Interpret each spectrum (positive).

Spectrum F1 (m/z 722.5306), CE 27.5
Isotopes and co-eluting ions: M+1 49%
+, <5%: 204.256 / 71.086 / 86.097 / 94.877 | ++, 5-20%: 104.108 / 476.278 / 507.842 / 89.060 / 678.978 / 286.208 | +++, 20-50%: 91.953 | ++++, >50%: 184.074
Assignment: Tentatively the lipid PC 30:0;O (C38H76NO9P, [M+H]+). This scan alone may not settle the call. Confidence 0.69. RT 5.1 min.
Peaks: 184.074: C5H15NO4P+; 104.108: C5H14NO+; 86.097: C5H12N+; 71.086: C5H11+

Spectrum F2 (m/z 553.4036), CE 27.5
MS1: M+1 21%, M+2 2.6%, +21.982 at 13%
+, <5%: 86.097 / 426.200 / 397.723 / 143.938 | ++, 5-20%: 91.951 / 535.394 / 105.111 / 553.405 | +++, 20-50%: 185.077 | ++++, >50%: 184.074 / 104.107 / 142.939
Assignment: Likely the lipid PC O-20:0 (C28H58NO7P, [M+H]+). The selected precursor is its M+1 isotope peak. Confidence 0.78. RT 5.1 min.

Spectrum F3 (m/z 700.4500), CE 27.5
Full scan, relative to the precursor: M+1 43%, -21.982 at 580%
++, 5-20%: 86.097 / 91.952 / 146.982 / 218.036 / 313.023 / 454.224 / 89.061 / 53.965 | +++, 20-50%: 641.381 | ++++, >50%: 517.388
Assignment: Likely the lipid PC 27:1;O (C35H68NO9P, [M+Na]+). Confidence 0.84. RT 4.5 min.
Peaks: 641.381: C32H59NaO9P+ (loss of C3H9N); 454.224: C19H37NO9P+; 146.982: C2H5NaO4P+; 86.097: C5H12N+

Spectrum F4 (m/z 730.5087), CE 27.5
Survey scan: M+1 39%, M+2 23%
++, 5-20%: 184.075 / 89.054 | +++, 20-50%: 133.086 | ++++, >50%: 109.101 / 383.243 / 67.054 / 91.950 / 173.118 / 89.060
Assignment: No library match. Formula candidates: C39H72NO11+ 0.43. Small ions: 109.101 C8H13+, 89.060 C4H9O2+, 67.054 C5H7+. RT 4.7 min.

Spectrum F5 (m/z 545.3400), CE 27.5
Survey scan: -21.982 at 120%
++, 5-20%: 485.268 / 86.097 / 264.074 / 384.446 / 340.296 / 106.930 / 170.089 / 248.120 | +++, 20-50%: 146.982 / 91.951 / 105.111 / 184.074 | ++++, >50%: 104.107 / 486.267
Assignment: Tentatively the lipid LPC 20:4 (C28H50NO7P, [M+H]+). The selected precursor is its M+1 isotope peak. Confidence 0.59. RT 4.7 min.

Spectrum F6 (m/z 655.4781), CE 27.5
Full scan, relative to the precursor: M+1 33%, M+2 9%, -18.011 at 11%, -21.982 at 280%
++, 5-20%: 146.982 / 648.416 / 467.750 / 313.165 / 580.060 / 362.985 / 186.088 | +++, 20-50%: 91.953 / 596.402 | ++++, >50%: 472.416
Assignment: Likely the lipid SM 29:1;O2 (C34H69N2O6P, [M+Na]+). Confidence 0.72. RT 5.3 min.
Peaks: 596.402: C31H60NNaO6P+ (loss of C3H9N)

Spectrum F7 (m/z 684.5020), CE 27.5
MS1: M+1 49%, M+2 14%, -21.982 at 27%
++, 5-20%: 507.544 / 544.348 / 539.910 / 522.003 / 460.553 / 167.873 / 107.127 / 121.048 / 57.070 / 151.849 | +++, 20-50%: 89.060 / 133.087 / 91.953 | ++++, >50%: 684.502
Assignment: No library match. Formula: undetermined. Small ions: 89.060 C4H9O2+, 57.070 C4H9+. RT 5.6 min.

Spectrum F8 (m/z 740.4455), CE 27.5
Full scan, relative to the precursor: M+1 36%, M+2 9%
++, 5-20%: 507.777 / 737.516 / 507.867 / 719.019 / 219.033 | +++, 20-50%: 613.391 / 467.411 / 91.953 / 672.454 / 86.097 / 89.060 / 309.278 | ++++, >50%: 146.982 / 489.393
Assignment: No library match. Formula: undetermined. Small ions: 89.060 C4H9O2+, 86.097 C5H12N+. RT 5.9 min.

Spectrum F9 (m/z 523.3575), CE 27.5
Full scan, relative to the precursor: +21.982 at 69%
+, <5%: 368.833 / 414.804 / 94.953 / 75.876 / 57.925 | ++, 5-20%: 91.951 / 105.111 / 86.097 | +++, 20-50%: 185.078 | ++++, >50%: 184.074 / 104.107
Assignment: Composition C26H53NO7P+; not identified further. Likely class: Glycerophospholipids. The selected precursor is its M+1 isotope peak. Confidence 0.98. RT 4.7 min.

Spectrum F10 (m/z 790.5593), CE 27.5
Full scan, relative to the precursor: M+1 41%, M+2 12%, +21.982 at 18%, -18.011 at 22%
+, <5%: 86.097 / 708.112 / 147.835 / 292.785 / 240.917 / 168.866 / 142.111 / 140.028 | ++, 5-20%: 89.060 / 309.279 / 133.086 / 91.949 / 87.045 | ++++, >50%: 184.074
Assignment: Tentative composition C42H81NO10P+. Likely class: Glycerophospholipids. Confidence 0.81. RT 5.5 min.
Peaks: 309.279: C20H37O2+; 184.074: C5H15NO4P+; 87.045: C4H7O2+

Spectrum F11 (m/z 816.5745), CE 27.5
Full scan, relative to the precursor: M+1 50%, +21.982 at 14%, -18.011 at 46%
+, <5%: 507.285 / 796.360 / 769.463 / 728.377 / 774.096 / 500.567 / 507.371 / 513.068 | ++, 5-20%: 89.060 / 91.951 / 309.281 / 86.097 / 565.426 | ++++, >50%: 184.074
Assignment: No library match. Formula: undetermined. Small ions: 89.060 C4H9O2+, 86.097 C5H12N+. RT 6.0 min.

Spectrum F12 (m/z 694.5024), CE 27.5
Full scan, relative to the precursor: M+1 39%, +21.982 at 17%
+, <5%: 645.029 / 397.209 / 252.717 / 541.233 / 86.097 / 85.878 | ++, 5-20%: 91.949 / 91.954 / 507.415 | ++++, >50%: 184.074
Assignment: C36H73NO9P+; most likely C36H72NO9P as [M+H]+. No structure assigned. Likely class: Glycerophospholipids. Confidence 0.85. RT 5.4 min.
Peaks: 184.074: C5H15NO4P+

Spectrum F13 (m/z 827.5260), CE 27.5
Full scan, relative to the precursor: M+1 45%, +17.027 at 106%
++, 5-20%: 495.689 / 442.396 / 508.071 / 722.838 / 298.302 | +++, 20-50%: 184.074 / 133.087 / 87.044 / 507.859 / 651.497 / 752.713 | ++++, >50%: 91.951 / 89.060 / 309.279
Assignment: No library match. Formula: undetermined. Precursor loses C6H8O6 to 651.497. Small ions: 89.060 C4H9O2+, 87.044 C4H7O2+. RT 5.8 min.

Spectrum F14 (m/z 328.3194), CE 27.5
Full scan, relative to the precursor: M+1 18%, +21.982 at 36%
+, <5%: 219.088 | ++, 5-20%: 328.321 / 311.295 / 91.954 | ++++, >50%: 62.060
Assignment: Likely NAE 18:0, CCCCCCCCCCCCCCCCCC(=O)NCCO or a close isomer (C20H41NO2, [M+H]+). Likely class: Organonitrogen compounds. Confidence 0.72. RT 4.6 min.
Peaks: 328.321: C20H42NO2+ (precursor); 311.295: C20H39O2+ (loss of NH3); 62.060: C2H8NO+
Chance of each structure for C20H41NO2 [M+H]+: NAE 18:0, CCCCCCCCCCCCCCCCCC(=O)NCCO, p=11%; other, p=89%

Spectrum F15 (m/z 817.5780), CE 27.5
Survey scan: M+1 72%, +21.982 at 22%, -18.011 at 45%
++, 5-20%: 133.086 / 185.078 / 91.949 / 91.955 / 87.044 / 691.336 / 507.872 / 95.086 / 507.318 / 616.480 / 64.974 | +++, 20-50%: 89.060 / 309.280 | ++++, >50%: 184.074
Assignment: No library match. Formula: undetermined. Small ions: 95.086 C7H11+, 89.060 C4H9O2+, 87.044 C4H7O2+. RT 5.6 min.

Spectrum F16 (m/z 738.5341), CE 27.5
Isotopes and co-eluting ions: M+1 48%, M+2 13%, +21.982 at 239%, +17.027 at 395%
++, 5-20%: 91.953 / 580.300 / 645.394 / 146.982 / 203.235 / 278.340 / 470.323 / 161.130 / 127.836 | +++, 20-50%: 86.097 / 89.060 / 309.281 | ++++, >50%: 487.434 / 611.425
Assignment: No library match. Formula: undetermined. Small ions: 89.060 C4H9O2+, 86.097 C5H12N+. RT 5.8 min.

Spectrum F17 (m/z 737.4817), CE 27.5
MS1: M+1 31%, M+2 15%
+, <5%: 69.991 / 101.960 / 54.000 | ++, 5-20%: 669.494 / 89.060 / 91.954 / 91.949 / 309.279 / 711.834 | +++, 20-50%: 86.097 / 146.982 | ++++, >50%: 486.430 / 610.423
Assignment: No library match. Formula: undetermined. Small ions: 89.060 C4H9O2+, 86.097 C5H12N+. RT 5.7 min.

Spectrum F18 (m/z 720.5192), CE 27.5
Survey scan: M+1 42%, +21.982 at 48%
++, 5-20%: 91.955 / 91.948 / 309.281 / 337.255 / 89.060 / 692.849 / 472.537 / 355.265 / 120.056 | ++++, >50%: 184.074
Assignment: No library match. Formula candidates: C45H70NO6+ 0.11. Small ions: 89.060 C4H9O2+. RT 5.8 min.

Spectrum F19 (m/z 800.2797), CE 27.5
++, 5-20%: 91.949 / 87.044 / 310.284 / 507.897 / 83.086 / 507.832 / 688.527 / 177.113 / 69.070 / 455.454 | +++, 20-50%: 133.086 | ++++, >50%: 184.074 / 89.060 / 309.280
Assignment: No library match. Formula: undetermined. Small ions: 89.060 C4H9O2+, 87.044 C4H7O2+, 83.086 C6H11+, 69.070 C5H9+. The spectrum may be mixed. RT 5.7 min.

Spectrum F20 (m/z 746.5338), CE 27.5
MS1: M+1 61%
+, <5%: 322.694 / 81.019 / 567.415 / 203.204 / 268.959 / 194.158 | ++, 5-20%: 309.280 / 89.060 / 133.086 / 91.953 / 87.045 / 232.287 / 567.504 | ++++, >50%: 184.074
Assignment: Tentatively the lipid PS O-34:2 (C40H76NO9P, [M+H]+). Confidence 0.63. RT 5.8 min.
Peaks: 309.280: C20H37O2+; 184.074: C5H15NO4P+; 87.045: C4H7O2+; 81.019: CH5O4+

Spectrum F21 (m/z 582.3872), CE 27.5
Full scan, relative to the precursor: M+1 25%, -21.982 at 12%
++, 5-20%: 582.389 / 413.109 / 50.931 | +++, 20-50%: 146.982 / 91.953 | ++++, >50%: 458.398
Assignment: Tentative composition C30H58NNaO6P+. This ion alone may not settle the call. Confidence 0.57. RT 4.8 min.
Peaks: 582.389: C30H58NNaO6P+ (precursor); 458.398: C28H53NNaO2+; 146.982: C2H5NaO4P+

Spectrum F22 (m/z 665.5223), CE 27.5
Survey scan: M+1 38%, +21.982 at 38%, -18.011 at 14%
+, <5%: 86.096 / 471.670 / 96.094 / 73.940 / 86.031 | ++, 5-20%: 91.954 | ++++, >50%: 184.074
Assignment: Likely the lipid SM 30:0;O3 (C35H73N2O7P, [M+H]+). Confidence 0.72. RT 5.3 min.
Peaks: 184.074: C5H15NO4P+; 86.096: C5H12N+

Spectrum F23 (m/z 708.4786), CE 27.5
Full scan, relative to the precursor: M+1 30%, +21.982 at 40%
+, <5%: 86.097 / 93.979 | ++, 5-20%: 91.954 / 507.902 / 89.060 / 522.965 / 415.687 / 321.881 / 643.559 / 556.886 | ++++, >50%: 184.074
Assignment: Tentatively the lipid PC 28:1;O2 (C36H71NO10P, [M]+). Confidence 0.51. RT 4.8 min.
Peaks: 184.074: C5H15NO4P+; 86.097: C5H12N+

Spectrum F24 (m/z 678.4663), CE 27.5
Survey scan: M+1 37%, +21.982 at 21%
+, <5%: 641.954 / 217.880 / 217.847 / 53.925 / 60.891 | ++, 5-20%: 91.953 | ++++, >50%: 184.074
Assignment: Tentatively the lipid PC 27:1;O (C35H68NO9P, [M+H]+). This ion alone may not settle the call. Confidence 0.57. RT 4.3 min.
Peaks: 184.074: C5H15NO4P+

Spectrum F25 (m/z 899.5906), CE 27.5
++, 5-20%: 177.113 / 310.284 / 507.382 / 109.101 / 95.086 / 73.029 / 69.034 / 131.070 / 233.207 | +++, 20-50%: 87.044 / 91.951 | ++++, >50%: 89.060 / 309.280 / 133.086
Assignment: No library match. Formula: undetermined. Small ions: 95.086 C7H11+, 89.060 C4H9O2+, 87.044 C4H7O2+, 73.029 C3H5O2+. The spectrum may be mixed. RT 5.9 min.

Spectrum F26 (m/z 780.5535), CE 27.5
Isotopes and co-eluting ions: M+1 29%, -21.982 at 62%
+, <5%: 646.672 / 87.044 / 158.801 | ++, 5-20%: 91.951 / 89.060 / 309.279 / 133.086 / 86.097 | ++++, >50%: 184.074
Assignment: Tentative composition C42H80NNaO8P+. Confidence 0.53. RT 5.8 min.
Peaks: 86.097: C5H12N+

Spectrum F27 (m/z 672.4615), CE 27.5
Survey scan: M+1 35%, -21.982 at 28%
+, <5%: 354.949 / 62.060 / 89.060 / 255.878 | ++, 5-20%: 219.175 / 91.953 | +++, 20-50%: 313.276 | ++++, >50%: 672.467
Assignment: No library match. Formula: undetermined. Small ions: 89.060 C4H9O2+, 62.060 C2H8NO+. RT 4.6 min.

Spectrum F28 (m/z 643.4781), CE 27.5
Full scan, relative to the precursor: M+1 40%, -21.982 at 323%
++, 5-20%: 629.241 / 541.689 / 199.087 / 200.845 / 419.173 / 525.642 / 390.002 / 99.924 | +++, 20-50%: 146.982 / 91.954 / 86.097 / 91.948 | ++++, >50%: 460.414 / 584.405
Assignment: Likely the lipid SM 28:0;O2 (C33H69N2O6P, [M+Na]+). Confidence 0.87. RT 5.2 min.
Peaks: 584.405: C30H60NNaO6P+ (loss of C3H9N); 146.982: C2H5NaO4P+; 86.097: C5H12N+

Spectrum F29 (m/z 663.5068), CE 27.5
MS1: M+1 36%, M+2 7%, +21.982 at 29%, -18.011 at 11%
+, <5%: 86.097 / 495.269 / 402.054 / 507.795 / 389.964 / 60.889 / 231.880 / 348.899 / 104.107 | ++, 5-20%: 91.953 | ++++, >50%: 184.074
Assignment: Likely the lipid SM 30:1;O3 (C35H71N2O7P, [M+H]+). Confidence 0.73. RT 5.4 min.
Peaks: 184.074: C5H15NO4P+

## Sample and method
Sample origin: Mus musculus
MS platform: Thermo Q Exactive Orbitrap
Study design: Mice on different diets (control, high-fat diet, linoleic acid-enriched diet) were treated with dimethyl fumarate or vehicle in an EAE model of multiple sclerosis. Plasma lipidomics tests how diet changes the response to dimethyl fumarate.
Treatment: vehicle
Medium: linoleic acid-enriched diet
Material: blood plasma
This injection: sample source: Plasma; chromatography: Reversed phase; Thermo Acclaim C30 (150 x 2.1mm,3um)
Data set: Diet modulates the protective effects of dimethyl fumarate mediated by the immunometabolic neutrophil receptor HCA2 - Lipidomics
